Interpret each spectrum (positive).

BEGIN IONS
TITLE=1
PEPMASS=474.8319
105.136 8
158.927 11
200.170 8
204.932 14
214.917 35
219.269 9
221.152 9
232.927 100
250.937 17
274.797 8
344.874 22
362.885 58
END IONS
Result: Likely inorganic or metal-containing ion. Confidence 0.80. Retention 13.9 min. Energy setting: 35.

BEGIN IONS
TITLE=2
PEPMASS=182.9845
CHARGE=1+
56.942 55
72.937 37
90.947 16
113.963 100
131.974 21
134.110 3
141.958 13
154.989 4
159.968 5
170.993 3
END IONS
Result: Likely inorganic or metal-containing ion. Confidence 0.80. Retention 13.9 min. Energy setting: 35.

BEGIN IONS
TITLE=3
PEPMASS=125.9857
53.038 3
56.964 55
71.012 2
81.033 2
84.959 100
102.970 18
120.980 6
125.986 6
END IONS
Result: Likely calcium adduct ion: CaC3H4NO2+. Confidence 0.65. Retention 13.9 min. Energy setting: 35.

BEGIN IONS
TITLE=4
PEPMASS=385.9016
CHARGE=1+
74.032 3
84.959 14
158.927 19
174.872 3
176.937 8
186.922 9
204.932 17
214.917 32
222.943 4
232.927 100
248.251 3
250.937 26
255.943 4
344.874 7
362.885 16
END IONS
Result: Likely inorganic or metal-containing ion. Confidence 0.80. Retention 13.9 min. Energy setting: 35.

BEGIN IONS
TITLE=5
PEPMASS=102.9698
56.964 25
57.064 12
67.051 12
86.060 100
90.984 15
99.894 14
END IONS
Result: Losses from the precursor: CH2O2 to 56.964. Retention 13.9 min. Energy setting: 35.

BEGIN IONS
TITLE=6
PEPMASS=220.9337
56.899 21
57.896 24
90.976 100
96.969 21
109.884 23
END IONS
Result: Likely inorganic or metal-containing ion. Confidence 0.65. Retention 13.9 min. Energy setting: 35.

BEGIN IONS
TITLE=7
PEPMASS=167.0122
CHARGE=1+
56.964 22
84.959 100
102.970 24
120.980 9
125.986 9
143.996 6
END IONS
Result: Likely inorganic or metal-containing ion. Confidence 0.80. Retention 13.9 min. Energy setting: 35.

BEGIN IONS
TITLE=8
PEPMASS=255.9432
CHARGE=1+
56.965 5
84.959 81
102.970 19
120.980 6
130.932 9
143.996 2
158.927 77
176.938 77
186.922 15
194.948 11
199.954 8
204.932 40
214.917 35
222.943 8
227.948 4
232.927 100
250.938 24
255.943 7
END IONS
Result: Likely inorganic or metal-containing ion. Confidence 0.80. Retention 13.9 min. Energy setting: 35.

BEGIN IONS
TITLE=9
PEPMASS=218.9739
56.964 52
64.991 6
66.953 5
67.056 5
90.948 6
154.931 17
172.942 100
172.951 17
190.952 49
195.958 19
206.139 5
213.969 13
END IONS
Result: Likely inorganic or metal-containing ion. Confidence 0.80. Retention 13.9 min. Energy setting: 35.

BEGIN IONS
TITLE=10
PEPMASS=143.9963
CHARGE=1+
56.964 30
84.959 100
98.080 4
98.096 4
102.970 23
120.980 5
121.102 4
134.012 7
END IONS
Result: Likely inorganic or metal-containing ion. Confidence 0.80. Retention 13.9 min. Energy setting: 35.

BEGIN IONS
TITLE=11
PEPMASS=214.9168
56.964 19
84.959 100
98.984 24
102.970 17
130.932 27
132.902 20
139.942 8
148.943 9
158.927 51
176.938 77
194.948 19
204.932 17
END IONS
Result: Likely inorganic or metal-containing ion. Confidence 0.80. Retention 13.9 min. Energy setting: 35.

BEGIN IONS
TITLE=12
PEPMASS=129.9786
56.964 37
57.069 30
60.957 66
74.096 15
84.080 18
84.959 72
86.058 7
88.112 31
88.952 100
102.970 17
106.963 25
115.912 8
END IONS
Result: Likely inorganic or metal-containing ion. Confidence 0.80. The spectrum may be mixed. Retention 13.9 min. Energy setting: 35.

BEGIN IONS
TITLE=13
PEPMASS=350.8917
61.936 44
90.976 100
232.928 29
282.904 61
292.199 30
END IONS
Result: Likely inorganic or metal-containing ion. Confidence 0.65. Retention 13.9 min. Energy setting: 35.

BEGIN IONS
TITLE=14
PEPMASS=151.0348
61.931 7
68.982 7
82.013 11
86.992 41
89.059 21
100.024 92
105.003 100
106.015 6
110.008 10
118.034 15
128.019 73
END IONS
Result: Likely magnesium adduct ion: MgC5H7N2O2+. Confidence 0.79. The spectrum may be mixed. Retention 13.9 min. Energy setting: 35.

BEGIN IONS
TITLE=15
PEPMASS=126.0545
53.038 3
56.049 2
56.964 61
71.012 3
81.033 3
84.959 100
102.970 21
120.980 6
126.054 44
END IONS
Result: Ion formula C6H8NO2+; adduct and structure open. This scan alone may not settle the call. Some main peaks are unassigned, so the spectrum may be mixed. The spectrum may be mixed. Retention 13.9 min. Energy setting: 35.

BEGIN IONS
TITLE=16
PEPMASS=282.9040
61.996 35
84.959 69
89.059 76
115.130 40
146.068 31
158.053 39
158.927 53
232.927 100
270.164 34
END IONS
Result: Likely inorganic or metal-containing ion. This scan alone may not settle the call. Confidence 0.78. Retention 13.9 min. Energy setting: 35.

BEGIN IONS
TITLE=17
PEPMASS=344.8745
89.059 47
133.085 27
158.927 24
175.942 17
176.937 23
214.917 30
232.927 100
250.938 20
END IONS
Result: Likely inorganic or metal-containing ion. Confidence 0.80. Retention 13.9 min. Energy setting: 35.

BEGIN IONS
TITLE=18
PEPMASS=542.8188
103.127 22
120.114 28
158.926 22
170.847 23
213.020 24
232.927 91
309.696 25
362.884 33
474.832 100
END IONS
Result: Likely inorganic or metal-containing ion. Confidence 0.65. Retention 13.9 min. Energy setting: 35.

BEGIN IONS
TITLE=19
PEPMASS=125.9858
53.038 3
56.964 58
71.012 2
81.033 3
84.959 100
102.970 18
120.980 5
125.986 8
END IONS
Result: Likely calcium adduct ion: CaC3H4NO2+. Confidence 0.65. Retention 13.9 min. Energy setting: 35.

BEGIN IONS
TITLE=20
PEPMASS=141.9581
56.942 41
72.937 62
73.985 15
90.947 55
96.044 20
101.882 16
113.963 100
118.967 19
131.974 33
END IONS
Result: Likely inorganic or metal-containing ion. Confidence 0.80. Retention 13.9 min. Energy setting: 35.

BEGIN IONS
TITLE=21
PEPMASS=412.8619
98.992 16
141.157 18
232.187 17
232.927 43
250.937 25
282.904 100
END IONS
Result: Likely inorganic or metal-containing ion. Confidence 0.80. Retention 13.9 min. Energy setting: 35.

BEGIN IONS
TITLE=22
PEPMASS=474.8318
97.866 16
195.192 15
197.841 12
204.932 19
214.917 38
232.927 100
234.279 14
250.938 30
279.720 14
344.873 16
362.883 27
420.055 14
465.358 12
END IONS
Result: Likely inorganic or metal-containing ion. Confidence 0.80. Retention 14.0 min. Energy setting: 35.

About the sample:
Organism or sample type: Homo sapiens
MS platform: Obitrap ID-X Tribrid
Method: HILIC, positive ESI, metabolomics
Clinical group: deceased body donor
Time: 790 days post-mortem
Decomposition stage: Skeletonised
Material: tibial bone
Project: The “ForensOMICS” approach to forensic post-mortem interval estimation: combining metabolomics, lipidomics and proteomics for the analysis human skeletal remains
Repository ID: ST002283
